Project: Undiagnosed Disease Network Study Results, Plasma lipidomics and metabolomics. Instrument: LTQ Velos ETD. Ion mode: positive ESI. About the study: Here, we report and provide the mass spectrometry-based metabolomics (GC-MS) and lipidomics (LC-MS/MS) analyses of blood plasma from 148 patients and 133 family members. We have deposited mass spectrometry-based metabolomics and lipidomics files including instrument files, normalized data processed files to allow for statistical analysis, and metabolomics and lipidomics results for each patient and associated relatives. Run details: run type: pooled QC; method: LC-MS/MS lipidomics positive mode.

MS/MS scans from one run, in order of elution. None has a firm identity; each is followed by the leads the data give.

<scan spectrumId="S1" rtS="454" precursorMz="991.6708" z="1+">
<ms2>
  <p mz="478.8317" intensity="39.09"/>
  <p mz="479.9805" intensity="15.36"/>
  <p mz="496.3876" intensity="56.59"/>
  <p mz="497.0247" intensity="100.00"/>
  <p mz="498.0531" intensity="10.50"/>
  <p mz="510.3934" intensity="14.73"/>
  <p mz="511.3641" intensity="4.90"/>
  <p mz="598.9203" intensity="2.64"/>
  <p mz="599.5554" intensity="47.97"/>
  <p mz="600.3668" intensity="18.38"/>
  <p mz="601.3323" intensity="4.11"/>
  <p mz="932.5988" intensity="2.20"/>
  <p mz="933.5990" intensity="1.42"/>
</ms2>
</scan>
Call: Tentative composition C48H101N2O14P2+.

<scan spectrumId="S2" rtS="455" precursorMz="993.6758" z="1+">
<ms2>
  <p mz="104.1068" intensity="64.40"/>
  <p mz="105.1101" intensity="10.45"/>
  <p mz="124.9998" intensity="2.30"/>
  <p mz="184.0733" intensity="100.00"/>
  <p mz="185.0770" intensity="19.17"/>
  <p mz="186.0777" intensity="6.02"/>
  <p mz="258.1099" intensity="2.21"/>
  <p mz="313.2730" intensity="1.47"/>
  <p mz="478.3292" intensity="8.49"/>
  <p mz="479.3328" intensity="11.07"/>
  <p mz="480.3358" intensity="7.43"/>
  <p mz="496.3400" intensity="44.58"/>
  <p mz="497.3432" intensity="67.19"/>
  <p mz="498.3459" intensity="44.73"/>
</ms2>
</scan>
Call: Tentative composition C48H101N2O14P2+. What was isolated is the M+2 isotope of that ion.

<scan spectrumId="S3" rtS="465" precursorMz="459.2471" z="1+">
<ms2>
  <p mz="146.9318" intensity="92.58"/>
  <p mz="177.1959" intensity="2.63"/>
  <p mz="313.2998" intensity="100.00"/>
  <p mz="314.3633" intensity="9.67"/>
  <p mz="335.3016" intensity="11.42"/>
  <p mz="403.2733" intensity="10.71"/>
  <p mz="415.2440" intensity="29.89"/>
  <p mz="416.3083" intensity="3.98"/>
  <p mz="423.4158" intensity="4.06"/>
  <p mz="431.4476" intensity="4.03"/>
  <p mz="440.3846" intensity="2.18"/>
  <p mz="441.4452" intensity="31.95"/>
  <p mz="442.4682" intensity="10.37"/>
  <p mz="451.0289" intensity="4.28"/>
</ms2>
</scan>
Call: Tentative composition C21H41NaO7P+. A better scan would help confirm this. Much of the strong signal is not assigned to this ion.

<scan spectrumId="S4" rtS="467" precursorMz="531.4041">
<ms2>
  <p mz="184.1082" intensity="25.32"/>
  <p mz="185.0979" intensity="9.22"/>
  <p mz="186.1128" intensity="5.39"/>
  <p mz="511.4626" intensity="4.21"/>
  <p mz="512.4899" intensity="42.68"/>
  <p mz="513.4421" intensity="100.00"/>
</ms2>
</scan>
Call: Tentative composition C33H55O5+. A better scan would help confirm this. Much of the strong signal is not assigned to this ion.

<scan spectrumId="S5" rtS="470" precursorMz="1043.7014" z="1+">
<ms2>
  <p mz="104.1068" intensity="51.81" assignment="C5H14NO+"/>
  <p mz="124.9999" intensity="2.23"/>
  <p mz="184.0733" intensity="89.21" assignment="C5H15NO4P+"/>
  <p mz="258.1100" intensity="2.58"/>
  <p mz="339.2898" intensity="2.43"/>
  <p mz="504.3448" intensity="18.23" assignment="C26H51NO6P+"/>
  <p mz="522.3552" intensity="100.00"/>
  <p mz="536.3712" intensity="1.54"/>
</ms2>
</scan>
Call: Composition C52H105N2O14P2+; not identified further. Class: Glycerophospholipids.

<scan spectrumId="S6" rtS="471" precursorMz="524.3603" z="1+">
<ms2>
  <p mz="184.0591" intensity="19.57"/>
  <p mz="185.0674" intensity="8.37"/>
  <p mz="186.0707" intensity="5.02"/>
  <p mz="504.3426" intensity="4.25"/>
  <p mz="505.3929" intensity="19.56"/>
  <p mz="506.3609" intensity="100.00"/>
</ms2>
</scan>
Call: Tentative composition C26H53NO7P+. What was isolated is the M+2 isotope of that ion.

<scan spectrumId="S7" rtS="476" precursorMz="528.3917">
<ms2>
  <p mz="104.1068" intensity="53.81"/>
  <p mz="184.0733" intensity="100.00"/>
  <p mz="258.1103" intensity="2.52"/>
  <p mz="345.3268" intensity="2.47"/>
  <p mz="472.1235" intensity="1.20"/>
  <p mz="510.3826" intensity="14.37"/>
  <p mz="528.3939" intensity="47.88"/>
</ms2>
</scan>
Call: Losses from the precursor: H2O to 510.3826. Small ions: 104.1068 C5H14NO+. Possible markers: 104.1068 (choline). Ranked ion formulas (unconfirmed): C28H55N3O4P+ (score 0.16, explains 89%); C29H55ClN3O3+ (score 0.08, explains 89%). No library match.

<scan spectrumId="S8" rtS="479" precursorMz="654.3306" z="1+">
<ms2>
  <p mz="282.3483" intensity="3.19"/>
  <p mz="337.0234" intensity="4.91" assignment="C11H15O8P2+"/>
  <p mz="393.0867" intensity="6.47" assignment="C15H23O8P2+"/>
  <p mz="469.0913" intensity="5.10"/>
  <p mz="486.0933" intensity="3.72"/>
  <p mz="525.1791" intensity="27.56" assignment="C25H35O8P2+ loss of C8H19N"/>
  <p mz="581.2419" intensity="100.00" assignment="C29H43O8P2+ loss of C4H11N"/>
  <p mz="598.2662" intensity="6.99"/>
  <p mz="601.9227" intensity="2.99"/>
  <p mz="637.3039" intensity="34.79" assignment="C33H51O8P2+ loss of NH3"/>
</ms2>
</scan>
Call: Tentative composition C33H54NO8P2+.
Possible structures for C33H50O8P2 [M+NH4]+ (probability): 33% CC(C)(C)c1ccc(OP2(=O)OCC3(CO2)COP(=O)(Oc2ccc(C(C)(C)C)cc2C(C)(C)C)OC3)c(C(C)(C)C)c1 | 67% other

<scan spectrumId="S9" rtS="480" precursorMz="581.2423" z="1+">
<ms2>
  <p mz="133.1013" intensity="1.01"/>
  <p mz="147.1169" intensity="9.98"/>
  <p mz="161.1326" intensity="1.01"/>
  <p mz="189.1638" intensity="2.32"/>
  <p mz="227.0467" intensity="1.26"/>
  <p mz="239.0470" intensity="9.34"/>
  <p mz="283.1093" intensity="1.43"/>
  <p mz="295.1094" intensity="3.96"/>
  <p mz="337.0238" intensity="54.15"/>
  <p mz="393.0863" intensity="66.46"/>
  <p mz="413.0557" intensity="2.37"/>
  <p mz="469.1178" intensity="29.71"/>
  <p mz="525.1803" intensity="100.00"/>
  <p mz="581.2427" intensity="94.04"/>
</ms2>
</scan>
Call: Losses from the precursor: C4H8 to 525.1803. Small ions: 147.1169 C11H15+. Formula: undetermined. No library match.

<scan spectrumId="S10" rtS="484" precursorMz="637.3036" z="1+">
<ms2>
  <p mz="147.1167" intensity="1.26"/>
  <p mz="239.0471" intensity="1.37"/>
  <p mz="295.1090" intensity="1.14"/>
  <p mz="337.0235" intensity="6.98" assignment="C11H15O8P2+"/>
  <p mz="393.0862" intensity="15.81" assignment="C15H23O8P2+"/>
  <p mz="469.1169" intensity="4.71" assignment="C21H27O8P2+ loss of C12H24"/>
  <p mz="525.1799" intensity="38.26" assignment="C25H35O8P2+ loss of C8H16"/>
  <p mz="581.2423" intensity="100.00" assignment="C29H43O8P2+ loss of C4H8"/>
  <p mz="637.3053" intensity="12.30" assignment="precursor"/>
</ms2>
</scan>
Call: Tentative composition C33H51O8P2+. Another ion of the same compound would help confirm this.

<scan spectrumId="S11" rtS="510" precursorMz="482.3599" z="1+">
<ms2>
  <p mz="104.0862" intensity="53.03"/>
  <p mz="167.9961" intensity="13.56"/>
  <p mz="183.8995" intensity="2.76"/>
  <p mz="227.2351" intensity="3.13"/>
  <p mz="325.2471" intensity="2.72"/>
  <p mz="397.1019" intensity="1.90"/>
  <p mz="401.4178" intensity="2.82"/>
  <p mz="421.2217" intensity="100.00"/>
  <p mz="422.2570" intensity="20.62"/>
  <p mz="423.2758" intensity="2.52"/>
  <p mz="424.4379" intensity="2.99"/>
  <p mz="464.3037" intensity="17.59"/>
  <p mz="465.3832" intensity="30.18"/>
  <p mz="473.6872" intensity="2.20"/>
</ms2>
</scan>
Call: Composition C24H53NO6P+; not identified further. A better scan would help confirm this. Much of the strong signal is not assigned to this ion.

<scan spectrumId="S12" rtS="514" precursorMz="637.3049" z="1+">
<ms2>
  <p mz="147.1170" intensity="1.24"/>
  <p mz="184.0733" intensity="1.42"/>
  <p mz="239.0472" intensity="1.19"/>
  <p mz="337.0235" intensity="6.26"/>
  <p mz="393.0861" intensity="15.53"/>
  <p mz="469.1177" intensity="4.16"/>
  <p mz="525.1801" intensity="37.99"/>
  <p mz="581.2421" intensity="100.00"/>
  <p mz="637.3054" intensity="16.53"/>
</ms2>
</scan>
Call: Losses from the precursor: C4H8 to 581.2421. Ranked ion formulas (unconfirmed): C28H46N4NaO11+ (score 0.30, explains 100%). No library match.

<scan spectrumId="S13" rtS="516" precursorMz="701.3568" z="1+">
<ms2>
  <p mz="101.0596" intensity="1.14"/>
  <p mz="189.0312" intensity="14.36" assignment="C7H10O4P+"/>
  <p mz="241.0626" intensity="21.23" assignment="C11H14O4P+"/>
  <p mz="245.0936" intensity="37.79" assignment="C11H18O4P+"/>
  <p mz="297.1247" intensity="1.63"/>
  <p mz="301.1566" intensity="3.21"/>
  <p mz="315.1351" intensity="1.48"/>
  <p mz="345.1465" intensity="2.18"/>
  <p mz="371.1981" intensity="1.84"/>
  <p mz="401.2086" intensity="100.00" assignment="C20H34O6P+"/>
  <p mz="701.3582" intensity="1.70" assignment="precursor"/>
</ms2>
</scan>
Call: Tentative composition C35H59O10P2+.

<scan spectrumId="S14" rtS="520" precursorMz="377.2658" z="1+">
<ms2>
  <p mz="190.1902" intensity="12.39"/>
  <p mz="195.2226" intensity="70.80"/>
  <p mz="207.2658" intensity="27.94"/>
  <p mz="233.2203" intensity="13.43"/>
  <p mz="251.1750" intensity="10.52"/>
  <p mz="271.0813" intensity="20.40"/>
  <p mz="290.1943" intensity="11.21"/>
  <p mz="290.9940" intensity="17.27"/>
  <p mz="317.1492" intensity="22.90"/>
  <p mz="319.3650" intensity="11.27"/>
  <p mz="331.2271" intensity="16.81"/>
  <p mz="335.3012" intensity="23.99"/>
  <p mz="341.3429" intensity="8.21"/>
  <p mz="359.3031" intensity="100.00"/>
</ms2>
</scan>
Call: Composition C21H38NaO4+; not identified further. Another ion of the same compound would help confirm this.

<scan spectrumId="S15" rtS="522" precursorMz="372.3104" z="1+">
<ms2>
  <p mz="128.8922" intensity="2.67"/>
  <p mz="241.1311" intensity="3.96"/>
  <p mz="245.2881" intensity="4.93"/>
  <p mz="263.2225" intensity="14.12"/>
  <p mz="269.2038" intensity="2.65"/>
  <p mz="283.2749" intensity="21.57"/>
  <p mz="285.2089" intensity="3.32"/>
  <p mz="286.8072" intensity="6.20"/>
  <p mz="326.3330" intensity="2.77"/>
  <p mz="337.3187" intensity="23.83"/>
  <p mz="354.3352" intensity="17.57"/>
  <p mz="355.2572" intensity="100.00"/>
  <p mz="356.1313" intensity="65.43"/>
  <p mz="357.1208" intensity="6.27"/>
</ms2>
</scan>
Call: Tentative composition C21H42NO4+. Much of the strong signal is not assigned to this ion.
